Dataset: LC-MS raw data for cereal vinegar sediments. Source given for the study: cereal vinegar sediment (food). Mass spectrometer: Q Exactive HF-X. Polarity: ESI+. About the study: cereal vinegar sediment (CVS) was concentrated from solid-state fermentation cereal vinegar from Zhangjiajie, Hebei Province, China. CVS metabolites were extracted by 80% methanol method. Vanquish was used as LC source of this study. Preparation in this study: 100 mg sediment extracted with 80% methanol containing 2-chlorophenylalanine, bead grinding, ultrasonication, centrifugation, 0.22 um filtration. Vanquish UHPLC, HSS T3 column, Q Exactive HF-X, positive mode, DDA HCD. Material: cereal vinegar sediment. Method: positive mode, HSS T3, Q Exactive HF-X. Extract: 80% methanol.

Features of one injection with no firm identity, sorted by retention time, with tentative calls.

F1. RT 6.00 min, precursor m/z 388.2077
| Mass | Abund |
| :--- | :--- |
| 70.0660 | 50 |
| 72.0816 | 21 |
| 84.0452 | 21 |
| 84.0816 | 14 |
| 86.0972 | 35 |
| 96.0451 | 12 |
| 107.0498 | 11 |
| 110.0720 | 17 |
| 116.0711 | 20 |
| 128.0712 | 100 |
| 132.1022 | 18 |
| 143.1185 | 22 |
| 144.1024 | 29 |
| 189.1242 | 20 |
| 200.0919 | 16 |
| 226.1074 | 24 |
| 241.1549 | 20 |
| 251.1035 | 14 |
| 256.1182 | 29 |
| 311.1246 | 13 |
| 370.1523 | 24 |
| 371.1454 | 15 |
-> Fragments with one fitting formula: 144.1024 C7H14NO2+, 143.1185 C7H15N2O+, 132.1022 C6H14NO2+, 128.0712 C6H10NO2+, 116.0711 C5H10NO2+, 110.0720 C5H8N3+, 107.0498 C7H7O+, 96.0451 C5H6NO+, 86.0972 C5H12N+, 84.0816 C5H10N+, 84.0452 C4H6NO+, 72.0816 C4H10N+, 70.0660 C4H8N+. Formula candidates: C17H30N3O7+ (score 0.47, explains 82%). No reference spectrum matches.

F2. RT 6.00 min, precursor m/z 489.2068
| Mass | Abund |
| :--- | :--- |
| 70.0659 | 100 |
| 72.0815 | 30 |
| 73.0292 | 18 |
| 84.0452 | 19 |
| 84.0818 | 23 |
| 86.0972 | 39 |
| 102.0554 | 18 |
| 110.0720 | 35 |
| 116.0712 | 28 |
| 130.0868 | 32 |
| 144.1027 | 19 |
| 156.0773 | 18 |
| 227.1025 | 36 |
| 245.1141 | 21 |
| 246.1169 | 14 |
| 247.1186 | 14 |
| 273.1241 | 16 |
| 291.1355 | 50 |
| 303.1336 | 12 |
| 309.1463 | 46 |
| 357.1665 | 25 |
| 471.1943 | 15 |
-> Neutral losses: C5H8O4 to 357.1665, C6H12O6 to 309.1463. Fragments with one fitting formula: 156.0773 C6H10N3O2+, 144.1027 C7H14NO2+, 130.0868 C6H12NO2+, 116.0712 C5H10NO2+, 110.0720 C5H8N3+, 102.0554 C4H8NO2+, 86.0972 C5H12N+, 84.0818 C5H10N+, 84.0452 C4H6NO+, 73.0292 C3H5O2+, 72.0815 C4H10N+, 70.0659 C4H8N+. Formula candidates: C20H30N6NaO7+ (score 0.09, explains 96%). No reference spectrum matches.

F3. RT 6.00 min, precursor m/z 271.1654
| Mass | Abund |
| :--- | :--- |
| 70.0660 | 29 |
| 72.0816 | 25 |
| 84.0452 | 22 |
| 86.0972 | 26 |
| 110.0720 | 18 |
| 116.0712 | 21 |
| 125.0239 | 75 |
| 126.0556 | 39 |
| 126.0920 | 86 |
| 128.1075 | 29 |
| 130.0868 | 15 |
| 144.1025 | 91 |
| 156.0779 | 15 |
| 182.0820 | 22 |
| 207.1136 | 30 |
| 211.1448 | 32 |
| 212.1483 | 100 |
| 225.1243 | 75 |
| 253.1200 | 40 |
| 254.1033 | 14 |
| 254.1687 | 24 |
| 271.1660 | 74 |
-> Best ion formula, uncertain: C13H23N2O4+. A better scan would help confirm this.
Peaks:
271.1660: C13H23N2O4+ (precursor)
225.1243: C11H17N2O3+ loss of C2H6O
211.1448: C11H19N2O2+ loss of C2H4O2
207.1136: C11H15N2O2+ loss of C2H8O2
182.0820: C9H12NO3+ loss of C4H11NO
144.1025: C7H14NO2+
130.0868: C6H12NO2+
128.1075: C7H14NO+
126.0920: C7H12NO+
126.0556: C6H8NO2+
125.0239: C6H5O3+
116.0712: C5H10NO2+
86.0972: C5H12N+
84.0452: C4H6NO+
72.0816: C4H10N+
70.0660: C4H8N+

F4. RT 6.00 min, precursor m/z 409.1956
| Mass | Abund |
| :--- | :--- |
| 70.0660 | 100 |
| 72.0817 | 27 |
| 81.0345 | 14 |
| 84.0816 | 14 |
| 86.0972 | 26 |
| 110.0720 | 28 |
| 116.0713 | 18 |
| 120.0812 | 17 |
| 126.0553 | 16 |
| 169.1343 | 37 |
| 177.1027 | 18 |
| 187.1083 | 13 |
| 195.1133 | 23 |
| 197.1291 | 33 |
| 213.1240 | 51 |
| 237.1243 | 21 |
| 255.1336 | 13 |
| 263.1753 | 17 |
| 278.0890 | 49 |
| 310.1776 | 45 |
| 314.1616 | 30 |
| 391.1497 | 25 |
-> Fragments with one fitting formula: 169.1343 C9H17N2O+, 126.0553 C6H8NO2+, 120.0812 C8H10N+, 116.0713 C5H10NO2+, 110.0720 C5H8N3+, 86.0972 C5H12N+, 84.0816 C5H10N+, 81.0345 C5H5O+, 72.0817 C4H10N+, 70.0660 C4H8N+. Formula candidates: C19H26N6NaO3+ (score 0.33, explains 95%). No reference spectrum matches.

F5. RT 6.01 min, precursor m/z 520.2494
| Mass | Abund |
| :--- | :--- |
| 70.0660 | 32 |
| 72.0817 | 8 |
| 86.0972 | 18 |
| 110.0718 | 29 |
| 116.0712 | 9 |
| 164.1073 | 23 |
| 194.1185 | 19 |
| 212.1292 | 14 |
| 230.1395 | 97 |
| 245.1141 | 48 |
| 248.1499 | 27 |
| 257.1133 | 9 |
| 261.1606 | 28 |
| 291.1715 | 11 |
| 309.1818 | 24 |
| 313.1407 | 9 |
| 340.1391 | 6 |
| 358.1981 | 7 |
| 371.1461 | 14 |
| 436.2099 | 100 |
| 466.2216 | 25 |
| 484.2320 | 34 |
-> Ion C22H38N3O11+, likely [M+H]+ of C22H37N3O11; structure open.
Peaks:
484.2320: C22H34N3O9+ loss of 2 H2O
466.2216: C22H32N3O8+ loss of 3 H2O
436.2099: C21H30N3O7+ loss of CH8O4
371.1461: C16H23N2O8+
358.1981: C16H28N3O6+
313.1407: C14H21N2O6+
309.1818: C16H25N2O4+
291.1715: C16H23N2O3+
261.1606: C15H21N2O2+
257.1133: C11H17N2O5+
248.1499: C11H22NO5+
245.1141: C10H17N2O5+
230.1395: C11H20NO4+
212.1292: C11H18NO3+
194.1185: C11H16NO2+
164.1073: C10H14NO+
116.0712: C5H10NO2+
110.0718: C5H8N3+
86.0972: C5H12N+
72.0817: C4H10N+
70.0660: C4H8N+

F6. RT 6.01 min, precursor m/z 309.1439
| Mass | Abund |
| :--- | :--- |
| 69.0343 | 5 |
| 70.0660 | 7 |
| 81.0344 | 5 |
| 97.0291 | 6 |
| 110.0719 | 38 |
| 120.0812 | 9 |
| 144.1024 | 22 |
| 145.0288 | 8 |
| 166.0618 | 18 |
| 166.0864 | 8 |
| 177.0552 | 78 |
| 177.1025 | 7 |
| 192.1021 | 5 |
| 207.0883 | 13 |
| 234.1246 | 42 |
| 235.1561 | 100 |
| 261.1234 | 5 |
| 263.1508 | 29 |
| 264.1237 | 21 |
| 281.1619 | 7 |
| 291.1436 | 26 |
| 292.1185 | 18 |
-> Neutral losses: NH3 to 292.1185, CH3NO to 264.1237. Fragments with one fitting formula: 144.1024 C7H14NO2+, 120.0812 C8H10N+, 110.0719 C5H8N3+, 97.0291 C5H5O2+, 70.0660 C4H8N+, 69.0343 C4H5O+. No confident formula. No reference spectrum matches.

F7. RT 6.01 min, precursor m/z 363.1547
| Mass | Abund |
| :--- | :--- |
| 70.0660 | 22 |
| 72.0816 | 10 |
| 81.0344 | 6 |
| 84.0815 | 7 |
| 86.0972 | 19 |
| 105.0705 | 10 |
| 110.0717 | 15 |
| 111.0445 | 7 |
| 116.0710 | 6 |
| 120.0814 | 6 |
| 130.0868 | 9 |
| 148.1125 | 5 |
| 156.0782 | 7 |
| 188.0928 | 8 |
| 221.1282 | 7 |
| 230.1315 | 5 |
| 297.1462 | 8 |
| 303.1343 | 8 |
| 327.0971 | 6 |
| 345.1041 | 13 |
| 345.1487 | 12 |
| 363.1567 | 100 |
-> Neutral losses: C2H4O2 to 303.1343. Fragments with one fitting formula: 148.1125 C10H14N+, 130.0868 C6H12NO2+, 120.0814 C8H10N+, 116.0710 C5H10NO2+, 111.0445 C6H7O2+, 110.0717 C5H8N3+, 105.0705 C8H9+, 86.0972 C5H12N+, 84.0815 C5H10N+, 81.0344 C5H5O+, 72.0816 C4H10N+, 70.0660 C4H8N+. No confident formula. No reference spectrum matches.

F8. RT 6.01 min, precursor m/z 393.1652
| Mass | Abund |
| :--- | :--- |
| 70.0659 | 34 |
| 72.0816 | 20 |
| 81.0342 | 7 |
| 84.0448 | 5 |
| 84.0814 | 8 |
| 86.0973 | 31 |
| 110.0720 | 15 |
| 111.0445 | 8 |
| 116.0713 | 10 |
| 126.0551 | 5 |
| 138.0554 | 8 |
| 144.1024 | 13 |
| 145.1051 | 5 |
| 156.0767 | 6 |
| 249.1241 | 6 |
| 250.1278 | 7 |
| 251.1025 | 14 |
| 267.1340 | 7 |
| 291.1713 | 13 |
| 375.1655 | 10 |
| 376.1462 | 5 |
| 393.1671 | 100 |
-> Best ion formula, uncertain: C19H25N2O7+.
Peaks:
393.1671: C19H25N2O7+ (precursor)
291.1713: C16H23N2O3+
249.1241: C13H17N2O3+
144.1024: C7H14NO2+
138.0554: C7H8NO2+
126.0551: C6H8NO2+
116.0713: C5H10NO2+
111.0445: C6H7O2+
86.0973: C5H12N+
84.0814: C5H10N+
84.0448: C4H6NO+
81.0342: C5H5O+
72.0816: C4H10N+
70.0659: C4H8N+

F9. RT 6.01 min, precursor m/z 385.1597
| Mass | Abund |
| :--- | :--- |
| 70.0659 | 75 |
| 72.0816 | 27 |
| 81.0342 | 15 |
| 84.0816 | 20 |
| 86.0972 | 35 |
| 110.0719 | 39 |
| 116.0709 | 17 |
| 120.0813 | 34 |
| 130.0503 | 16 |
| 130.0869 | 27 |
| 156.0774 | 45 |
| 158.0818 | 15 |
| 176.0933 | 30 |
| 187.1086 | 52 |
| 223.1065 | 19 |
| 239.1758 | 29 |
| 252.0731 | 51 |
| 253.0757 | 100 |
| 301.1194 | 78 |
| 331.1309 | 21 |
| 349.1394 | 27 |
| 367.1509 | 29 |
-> Neutral losses: H2O to 367.1509, 2 H2O to 349.1394. Fragments with one fitting formula: 158.0818 C7H12NO3+, 156.0774 C6H10N3O2+, 130.0869 C6H12NO2+, 130.0503 C5H8NO3+, 120.0813 C8H10N+, 116.0709 C5H10NO2+, 110.0719 C5H8N3+, 86.0972 C5H12N+, 84.0816 C5H10N+, 81.0342 C5H5O+, 72.0816 C4H10N+, 70.0659 C4H8N+. No confident formula. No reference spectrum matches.

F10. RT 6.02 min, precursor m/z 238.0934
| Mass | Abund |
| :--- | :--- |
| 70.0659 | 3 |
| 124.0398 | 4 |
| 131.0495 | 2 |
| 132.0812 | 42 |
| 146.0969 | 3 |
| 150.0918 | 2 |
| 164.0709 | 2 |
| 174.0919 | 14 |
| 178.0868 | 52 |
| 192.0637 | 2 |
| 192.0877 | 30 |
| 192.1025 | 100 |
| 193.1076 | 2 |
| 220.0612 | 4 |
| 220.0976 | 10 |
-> Best ion formula, uncertain: C9H12N5O3+. The call may need more than this one scan. Some main peaks are unassigned, so the spectrum may be mixed.

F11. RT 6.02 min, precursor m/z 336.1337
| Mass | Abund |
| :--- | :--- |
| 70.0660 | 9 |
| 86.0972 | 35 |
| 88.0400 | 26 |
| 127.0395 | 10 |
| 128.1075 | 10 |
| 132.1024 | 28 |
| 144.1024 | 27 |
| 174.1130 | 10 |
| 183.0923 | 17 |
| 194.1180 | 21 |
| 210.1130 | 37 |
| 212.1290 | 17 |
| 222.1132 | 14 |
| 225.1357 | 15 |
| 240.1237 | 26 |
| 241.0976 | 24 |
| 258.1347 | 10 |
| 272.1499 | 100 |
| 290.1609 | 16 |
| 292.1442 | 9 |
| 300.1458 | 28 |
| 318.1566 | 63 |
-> Fragments with one fitting formula: 144.1024 C7H14NO2+, 132.1024 C6H14NO2+, 128.1075 C7H14NO+, 127.0395 C6H7O3+, 88.0400 C3H6NO2+, 86.0972 C5H12N+, 70.0660 C4H8N+. No confident formula. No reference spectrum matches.

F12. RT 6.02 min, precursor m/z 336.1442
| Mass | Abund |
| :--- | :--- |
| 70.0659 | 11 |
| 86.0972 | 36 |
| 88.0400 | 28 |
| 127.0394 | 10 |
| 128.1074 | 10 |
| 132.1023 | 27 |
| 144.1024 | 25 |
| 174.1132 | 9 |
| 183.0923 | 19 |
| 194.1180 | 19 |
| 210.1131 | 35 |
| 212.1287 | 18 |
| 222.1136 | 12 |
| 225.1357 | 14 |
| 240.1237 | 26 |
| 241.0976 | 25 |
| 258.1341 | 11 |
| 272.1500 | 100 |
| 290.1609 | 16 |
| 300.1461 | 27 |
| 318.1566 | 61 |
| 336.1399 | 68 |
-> Fragments with one fitting formula: 174.1132 C8H16NO3+, 144.1024 C7H14NO2+, 132.1023 C6H14NO2+, 128.1074 C7H14NO+, 127.0394 C6H7O3+, 88.0400 C3H6NO2+, 86.0972 C5H12N+, 70.0659 C4H8N+. No confident formula. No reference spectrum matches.

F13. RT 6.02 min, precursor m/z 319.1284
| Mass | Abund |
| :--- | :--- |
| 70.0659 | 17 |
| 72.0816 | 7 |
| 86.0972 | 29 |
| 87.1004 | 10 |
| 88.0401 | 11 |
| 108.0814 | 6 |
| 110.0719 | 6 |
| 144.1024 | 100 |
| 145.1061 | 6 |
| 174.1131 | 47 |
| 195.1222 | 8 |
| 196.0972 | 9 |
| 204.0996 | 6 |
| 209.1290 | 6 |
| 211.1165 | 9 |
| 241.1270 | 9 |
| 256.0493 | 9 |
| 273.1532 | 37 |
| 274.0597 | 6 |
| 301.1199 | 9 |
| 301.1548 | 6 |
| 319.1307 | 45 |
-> Best ion formula, uncertain: C16H19N2O5+. The call may need more than this one scan.
Peaks:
319.1307: C16H19N2O5+ (precursor)
301.1199: C16H17N2O4+ loss of H2O
196.0972: C10H14NO3+
144.1024: C7H14NO2+
108.0814: C7H10N+
88.0401: C3H6NO2+
86.0972: C5H12N+
72.0816: C4H10N+
70.0659: C4H8N+

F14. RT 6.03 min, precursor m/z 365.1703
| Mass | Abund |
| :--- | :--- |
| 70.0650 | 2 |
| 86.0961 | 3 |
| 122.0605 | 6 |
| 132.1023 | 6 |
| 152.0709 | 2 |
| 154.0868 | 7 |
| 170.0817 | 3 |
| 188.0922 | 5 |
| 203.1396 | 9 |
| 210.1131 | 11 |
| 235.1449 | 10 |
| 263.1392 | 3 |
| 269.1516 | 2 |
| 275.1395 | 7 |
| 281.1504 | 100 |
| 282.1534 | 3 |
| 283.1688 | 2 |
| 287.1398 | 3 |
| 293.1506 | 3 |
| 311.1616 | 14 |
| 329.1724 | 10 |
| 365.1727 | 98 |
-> Fragments with one fitting formula: 154.0868 C8H12NO2+, 132.1023 C6H14NO2+, 122.0605 C7H8NO+. Formula candidates: C18H25N2O6+ (score 0.49, explains 93%). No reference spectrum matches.

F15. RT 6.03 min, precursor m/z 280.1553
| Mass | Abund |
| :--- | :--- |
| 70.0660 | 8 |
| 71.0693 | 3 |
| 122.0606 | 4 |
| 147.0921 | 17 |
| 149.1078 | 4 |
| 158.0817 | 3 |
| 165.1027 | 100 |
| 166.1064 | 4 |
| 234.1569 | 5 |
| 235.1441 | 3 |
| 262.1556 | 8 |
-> Best ion formula, uncertain: C15H22NO4+. This ion alone may not settle the call. Some main peaks are unassigned, so the spectrum may be mixed.

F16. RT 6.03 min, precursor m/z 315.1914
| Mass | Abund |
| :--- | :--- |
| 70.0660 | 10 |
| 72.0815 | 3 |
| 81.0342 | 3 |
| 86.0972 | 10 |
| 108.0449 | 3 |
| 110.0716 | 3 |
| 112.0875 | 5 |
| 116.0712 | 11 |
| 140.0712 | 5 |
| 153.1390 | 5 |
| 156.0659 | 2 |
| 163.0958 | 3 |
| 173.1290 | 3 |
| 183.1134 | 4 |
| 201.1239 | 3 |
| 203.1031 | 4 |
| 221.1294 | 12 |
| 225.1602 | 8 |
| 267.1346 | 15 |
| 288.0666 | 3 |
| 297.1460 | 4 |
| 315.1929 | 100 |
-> Best ion formula, uncertain: C15H27N2O5+.
Peaks:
315.1929: C15H27N2O5+ (precursor)
267.1346: C13H19N2O4+ loss of C2H8O
225.1602: C12H21N2O2+ loss of C3H6O3
221.1294: C12H17N2O2+ loss of C3H10O3
203.1031: C8H15N2O4+
201.1239: C9H17N2O3+
183.1134: C9H15N2O2+
173.1290: C8H17N2O2+
156.0659: C7H10NO3+
153.1390: C9H17N2+
140.0712: C7H10NO2+
116.0712: C5H10NO2+
108.0449: C6H6NO+
86.0972: C5H12N+
81.0342: C5H5O+
72.0815: C4H10N+
70.0660: C4H8N+
Candidates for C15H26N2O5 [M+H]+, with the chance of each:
CC(C)C(NC(=O)OC(C)(C)C)C(=O)N1CCCC1C(=O)O: 13%
CCC(C)C(NC(=O)CC(C)O)C(=O)N1CCCC1C(=O)O: 3%
CC(C)C(NC(=O)C1CCCN1C(=O)OC(C)(C)C)C(=O)O: 3%
other: 81%

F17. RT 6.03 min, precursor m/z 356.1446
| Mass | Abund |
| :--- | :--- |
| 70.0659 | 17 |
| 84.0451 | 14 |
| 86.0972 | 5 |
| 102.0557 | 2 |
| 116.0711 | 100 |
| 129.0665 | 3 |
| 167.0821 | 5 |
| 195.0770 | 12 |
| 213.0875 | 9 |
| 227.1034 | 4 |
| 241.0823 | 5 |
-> Ion C15H22N3O7+, likely [M+H]+ of C15H21N3O7; structure open.
Peaks:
241.0823: C10H13N2O5+
227.1034: C10H15N2O4+
213.0875: C9H13N2O4+
195.0770: C9H11N2O3+
167.0821: C8H11N2O2+
116.0711: C5H10NO2+
86.0972: C5H12N+
84.0451: C4H6NO+
70.0659: C4H8N+
Candidates, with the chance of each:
Glu-Glu-Pro, NC(CCC(=O)O)C(=O)NC(CCC(=O)O)C(=O)N1CCCC1C(=O)O as [M+H-H2O]+: 18%
O=C(O)CCC(NC(=O)C1CCC(=O)N1)C(=O)N1CCCC1C(=O)O as [M+H]+ (in silico): 13%
other: 69%

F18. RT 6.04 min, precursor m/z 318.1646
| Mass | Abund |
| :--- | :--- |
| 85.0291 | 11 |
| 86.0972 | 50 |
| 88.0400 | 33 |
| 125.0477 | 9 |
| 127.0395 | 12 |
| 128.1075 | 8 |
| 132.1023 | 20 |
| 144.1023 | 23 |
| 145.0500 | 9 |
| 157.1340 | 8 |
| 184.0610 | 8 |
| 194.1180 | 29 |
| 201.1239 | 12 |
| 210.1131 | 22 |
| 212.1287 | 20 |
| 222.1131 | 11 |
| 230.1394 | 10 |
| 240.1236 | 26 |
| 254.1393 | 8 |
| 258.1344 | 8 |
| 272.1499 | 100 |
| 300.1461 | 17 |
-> Fragments with one fitting formula: 157.1340 C8H17N2O+, 144.1023 C7H14NO2+, 132.1023 C6H14NO2+, 128.1075 C7H14NO+, 127.0395 C6H7O3+, 88.0400 C3H6NO2+, 86.0972 C5H12N+, 85.0291 C4H5O2+. No confident formula. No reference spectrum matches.

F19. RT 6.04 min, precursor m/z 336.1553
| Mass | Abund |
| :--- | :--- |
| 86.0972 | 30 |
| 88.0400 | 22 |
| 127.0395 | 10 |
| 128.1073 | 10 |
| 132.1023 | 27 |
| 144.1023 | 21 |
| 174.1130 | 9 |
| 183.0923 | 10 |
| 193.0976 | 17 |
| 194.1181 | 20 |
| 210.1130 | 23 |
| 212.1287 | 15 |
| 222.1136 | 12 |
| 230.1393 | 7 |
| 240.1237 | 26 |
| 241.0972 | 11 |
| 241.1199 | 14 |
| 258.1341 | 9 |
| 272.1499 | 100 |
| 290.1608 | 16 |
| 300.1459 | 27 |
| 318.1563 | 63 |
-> Ion C16H22N3O5+, likely [M+H]+ of C16H21N3O5; structure open. A better scan would help confirm this.
Peaks:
258.1341: C12H20NO5+ loss of C4H2N2
241.1199: C11H17N2O4+ loss of C5H5NO
240.1237: C12H18NO4+ loss of C4H4N2O
222.1136: C12H16NO3+
212.1287: C11H18NO3+
210.1130: C11H16NO3+
194.1181: C11H16NO2+
193.0976: C10H13N2O2+
183.0923: C12H11N2+
174.1130: C8H16NO3+
144.1023: C7H14NO2+
132.1023: C6H14NO2+
128.1073: C7H14NO+
127.0395: C6H7O3+
88.0400: C3H6NO2+
86.0972: C5H12N+
Candidates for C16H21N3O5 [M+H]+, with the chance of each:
Pro-Gly-Tyr, O=C(CNC(=O)C1CCCN1)NC(Cc1ccc(O)cc1)C(=O)O: 27%
other: 73%

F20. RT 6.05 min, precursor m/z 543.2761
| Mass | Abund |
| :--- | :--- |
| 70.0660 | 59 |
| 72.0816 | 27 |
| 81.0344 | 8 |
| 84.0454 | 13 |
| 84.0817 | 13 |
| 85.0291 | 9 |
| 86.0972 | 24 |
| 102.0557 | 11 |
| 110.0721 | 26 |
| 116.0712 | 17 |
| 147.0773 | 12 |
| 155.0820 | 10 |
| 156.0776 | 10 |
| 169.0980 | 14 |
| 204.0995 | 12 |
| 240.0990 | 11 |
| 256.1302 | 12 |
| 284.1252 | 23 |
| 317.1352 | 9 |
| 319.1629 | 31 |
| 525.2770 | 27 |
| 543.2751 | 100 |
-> Fragments with one fitting formula: 169.0980 C8H13N2O2+, 156.0776 C6H10N3O2+, 155.0820 C7H11N2O2+, 147.0773 C5H11N2O3+, 116.0712 C5H10NO2+, 110.0721 C5H8N3+, 102.0557 C4H8NO2+, 86.0972 C5H12N+, 85.0291 C4H5O2+, 84.0817 C5H10N+, 84.0454 C4H6NO+, 81.0344 C5H5O+, 72.0816 C4H10N+, 70.0660 C4H8N+. No confident formula. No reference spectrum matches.

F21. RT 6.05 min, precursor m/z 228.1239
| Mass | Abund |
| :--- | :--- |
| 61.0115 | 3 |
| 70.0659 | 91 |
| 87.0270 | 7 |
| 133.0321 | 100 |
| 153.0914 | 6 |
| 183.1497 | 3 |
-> Best ion formula, uncertain: C11H18NO4+. This ion alone may not settle the call. Some main peaks are unassigned, so the spectrum may be mixed.

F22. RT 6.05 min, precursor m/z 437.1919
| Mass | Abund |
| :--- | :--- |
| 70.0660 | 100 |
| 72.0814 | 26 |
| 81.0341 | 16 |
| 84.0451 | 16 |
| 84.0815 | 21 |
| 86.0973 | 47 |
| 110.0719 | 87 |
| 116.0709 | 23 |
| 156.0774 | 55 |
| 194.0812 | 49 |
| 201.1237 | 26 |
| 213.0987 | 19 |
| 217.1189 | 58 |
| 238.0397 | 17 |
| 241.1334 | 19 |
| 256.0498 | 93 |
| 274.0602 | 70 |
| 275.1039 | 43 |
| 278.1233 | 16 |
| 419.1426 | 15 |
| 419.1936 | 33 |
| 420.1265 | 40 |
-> Fragments with one fitting formula: 156.0774 C6H10N3O2+, 116.0709 C5H10NO2+, 110.0719 C5H8N3+, 86.0973 C5H12N+, 84.0815 C5H10N+, 84.0451 C4H6NO+, 81.0341 C5H5O+, 72.0814 C4H10N+, 70.0660 C4H8N+. No confident formula. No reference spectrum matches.
